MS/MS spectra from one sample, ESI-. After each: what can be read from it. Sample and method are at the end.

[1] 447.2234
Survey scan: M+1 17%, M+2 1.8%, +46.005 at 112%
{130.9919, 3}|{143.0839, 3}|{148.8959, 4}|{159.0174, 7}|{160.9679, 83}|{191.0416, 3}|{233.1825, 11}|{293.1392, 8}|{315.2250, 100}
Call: Ion formula probably C21H35O10-. Another ion of the same compound would help confirm this. Much of the strong signal is not assigned to this ion. Retention 52.4 min. Collision energy 35.

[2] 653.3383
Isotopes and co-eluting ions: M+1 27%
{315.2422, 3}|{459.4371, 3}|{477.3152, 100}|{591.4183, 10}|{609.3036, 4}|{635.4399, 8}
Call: Tentative formulas, best first: C43H45N2O4- (score 0.25, explains 61%). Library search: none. Retention 53.5 min. Collision energy 35.

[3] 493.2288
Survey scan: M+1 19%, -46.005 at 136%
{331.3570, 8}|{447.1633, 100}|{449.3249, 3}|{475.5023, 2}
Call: Ion formula probably C22H37O12-. Another ion of the same compound would help confirm this. Much of the strong signal is not assigned to this ion. Retention 53.5 min. Collision energy 35.

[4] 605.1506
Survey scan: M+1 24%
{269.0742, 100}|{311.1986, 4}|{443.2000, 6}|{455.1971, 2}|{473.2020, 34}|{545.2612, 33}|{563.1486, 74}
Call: Ion formula probably C28H29O15-. This scan alone may not settle the call. Much of the strong signal is not assigned to this ion. Retention 51.8 min. Collision energy 35.

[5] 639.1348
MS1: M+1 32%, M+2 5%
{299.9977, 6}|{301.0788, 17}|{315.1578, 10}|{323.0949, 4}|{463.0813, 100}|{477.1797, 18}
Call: Ion formula probably C31H27O15-. (p = 0.54). Retention 53.0 min. Collision energy 35.
Annotated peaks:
  m/z 463.0813 C28H15O7-

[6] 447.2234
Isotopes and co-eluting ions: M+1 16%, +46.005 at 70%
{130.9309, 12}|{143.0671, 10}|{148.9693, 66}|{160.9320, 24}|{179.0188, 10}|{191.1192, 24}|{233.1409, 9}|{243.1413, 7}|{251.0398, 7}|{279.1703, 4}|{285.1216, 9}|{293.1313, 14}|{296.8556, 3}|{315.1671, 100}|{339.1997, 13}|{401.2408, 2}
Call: Ion formula probably C21H35O10-. This scan alone may not settle the call. Much of the strong signal is not assigned to this ion. Retention 52.9 min. Collision energy 35.

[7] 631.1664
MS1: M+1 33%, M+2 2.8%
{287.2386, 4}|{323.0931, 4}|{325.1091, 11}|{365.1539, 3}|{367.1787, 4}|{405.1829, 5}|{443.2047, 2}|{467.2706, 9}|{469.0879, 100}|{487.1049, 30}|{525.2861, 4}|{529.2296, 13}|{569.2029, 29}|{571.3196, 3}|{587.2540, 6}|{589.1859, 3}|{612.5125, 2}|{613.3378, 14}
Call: Ion formula probably C30H31O15-. This scan alone may not settle the call. Much of the strong signal is not assigned to this ion. Retention 54.1 min. Collision energy 35.

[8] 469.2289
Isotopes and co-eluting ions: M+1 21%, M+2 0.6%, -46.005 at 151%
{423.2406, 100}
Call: The ion is C20H37O12-. Another ion of the same compound would help confirm this. Much of the strong signal is not assigned to this ion. Retention 52.5 min. Collision energy 35.

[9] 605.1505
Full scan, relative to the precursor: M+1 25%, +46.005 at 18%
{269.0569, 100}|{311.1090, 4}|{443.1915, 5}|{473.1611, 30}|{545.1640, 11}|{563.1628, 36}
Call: Ion formula probably C28H29O15-. This scan alone may not settle the call. Much of the strong signal is not assigned to this ion. Retention 52.3 min. Collision energy 35.

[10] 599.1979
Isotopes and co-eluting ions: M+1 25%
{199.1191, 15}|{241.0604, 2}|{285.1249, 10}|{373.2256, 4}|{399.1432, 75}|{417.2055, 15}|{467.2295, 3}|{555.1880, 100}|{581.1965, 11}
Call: Ion formula probably C27H35O15-. This scan alone may not settle the call. Much of the strong signal is not assigned to this ion. Retention 51.9 min. Collision energy 35.

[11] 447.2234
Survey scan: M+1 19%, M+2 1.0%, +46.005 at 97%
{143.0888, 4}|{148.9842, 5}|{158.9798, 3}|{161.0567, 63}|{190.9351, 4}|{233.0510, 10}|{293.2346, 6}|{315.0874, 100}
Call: Ion formula probably C21H35O10-. This scan alone may not settle the call. Much of the strong signal is not assigned to this ion. Retention 52.0 min. Collision energy 35.

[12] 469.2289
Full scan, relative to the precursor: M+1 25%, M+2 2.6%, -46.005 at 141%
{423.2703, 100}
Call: The ion is C20H37O12-. Another ion of the same compound would help confirm this. Much of the strong signal is not assigned to this ion. Retention 52.4 min. Collision energy 35.

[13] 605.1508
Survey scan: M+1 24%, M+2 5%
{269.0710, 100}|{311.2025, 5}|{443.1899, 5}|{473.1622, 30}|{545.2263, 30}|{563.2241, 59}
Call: Ion formula probably C28H29O15-. This scan alone may not settle the call. Much of the strong signal is not assigned to this ion. Retention 53.9 min. Collision energy 35.

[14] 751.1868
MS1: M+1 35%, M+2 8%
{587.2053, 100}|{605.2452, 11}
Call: The ion is C37H35O17-. This scan alone may not settle the call. Much of the strong signal is not assigned to this ion. Retention 53.2 min. Collision energy 35.

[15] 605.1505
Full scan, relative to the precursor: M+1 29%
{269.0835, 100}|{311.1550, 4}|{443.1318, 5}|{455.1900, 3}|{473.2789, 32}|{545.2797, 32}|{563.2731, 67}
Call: Ion formula probably C28H29O15-. This scan alone may not settle the call. Much of the strong signal is not assigned to this ion. Retention 53.5 min. Collision energy 35.

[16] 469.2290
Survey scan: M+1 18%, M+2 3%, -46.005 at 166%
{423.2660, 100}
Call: The ion is C20H37O12-. Another ion of the same compound would help confirm this. Much of the strong signal is not assigned to this ion. Retention 52.4 min. Collision energy 35.

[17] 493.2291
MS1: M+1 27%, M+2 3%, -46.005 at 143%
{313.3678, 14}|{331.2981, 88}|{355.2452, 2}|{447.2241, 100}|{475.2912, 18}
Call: Ion formula probably C22H37O12-. Much of the strong signal is not assigned to this ion. Retention 52.9 min. Collision energy 35.

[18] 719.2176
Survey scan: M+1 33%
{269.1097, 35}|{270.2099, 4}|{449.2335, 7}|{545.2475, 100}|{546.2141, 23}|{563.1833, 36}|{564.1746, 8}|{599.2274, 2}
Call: Tentative formulas, best first: C28H40N4O16P- (score 0.12, explains 97%). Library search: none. Retention 52.6 min. Collision energy 35.

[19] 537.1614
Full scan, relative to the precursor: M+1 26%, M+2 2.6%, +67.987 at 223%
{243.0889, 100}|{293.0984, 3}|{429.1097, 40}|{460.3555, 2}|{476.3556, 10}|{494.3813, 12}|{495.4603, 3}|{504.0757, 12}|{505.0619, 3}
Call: Ion formula probably C25H29O13-. This scan alone may not settle the call. Retention 54.2 min. Collision energy 35.

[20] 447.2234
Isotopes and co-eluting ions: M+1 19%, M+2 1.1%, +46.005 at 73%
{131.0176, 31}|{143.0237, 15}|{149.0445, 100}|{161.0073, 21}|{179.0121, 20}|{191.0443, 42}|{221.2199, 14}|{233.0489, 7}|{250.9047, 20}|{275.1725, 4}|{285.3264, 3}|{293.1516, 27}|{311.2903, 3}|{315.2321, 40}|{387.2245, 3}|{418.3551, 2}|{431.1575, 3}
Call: Ion formula probably C21H35O10-. This scan alone may not settle the call. Much of the strong signal is not assigned to this ion. Retention 53.4 min. Collision energy 35.

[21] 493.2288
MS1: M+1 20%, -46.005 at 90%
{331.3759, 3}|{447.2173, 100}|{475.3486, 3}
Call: Ion formula probably C22H37O12-. This scan alone may not settle the call. Retention 52.4 min. Collision energy 35.

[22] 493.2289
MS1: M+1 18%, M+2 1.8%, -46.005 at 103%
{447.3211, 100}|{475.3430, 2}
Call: Ion formula probably C22H37O12-. This scan alone may not settle the call. Much of the strong signal is not assigned to this ion. Retention 52.0 min. Collision energy 35.

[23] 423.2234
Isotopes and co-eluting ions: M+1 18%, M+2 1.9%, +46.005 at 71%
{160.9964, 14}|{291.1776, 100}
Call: The ion is C19H35O10-. This scan alone may not settle the call. Much of the strong signal is not assigned to this ion. Retention 52.4 min. Collision energy 35.

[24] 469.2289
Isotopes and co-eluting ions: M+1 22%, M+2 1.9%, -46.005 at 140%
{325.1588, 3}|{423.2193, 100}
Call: Ion formula probably C20H37O12-. This scan alone may not settle the call. Retention 53.9 min. Collision energy 35.

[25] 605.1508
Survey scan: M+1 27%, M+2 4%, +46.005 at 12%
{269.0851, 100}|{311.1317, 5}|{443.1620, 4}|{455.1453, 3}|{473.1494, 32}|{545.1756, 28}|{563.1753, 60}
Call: Ion formula probably C28H29O15-. This scan alone may not settle the call. Much of the strong signal is not assigned to this ion. Retention 52.6 min. Collision energy 35.

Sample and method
Listed for the study as a whole: Petroselinum crispum, blank sample
Acquired on: LTQ-FT (Thermo Fisher Scientific)
Sample metadata: cultivar: Paramount; treatment: greenhouse grown; organism: Petroselinum crispum; tissue: shoot
Project: LC-MS analysis of parsley
Repository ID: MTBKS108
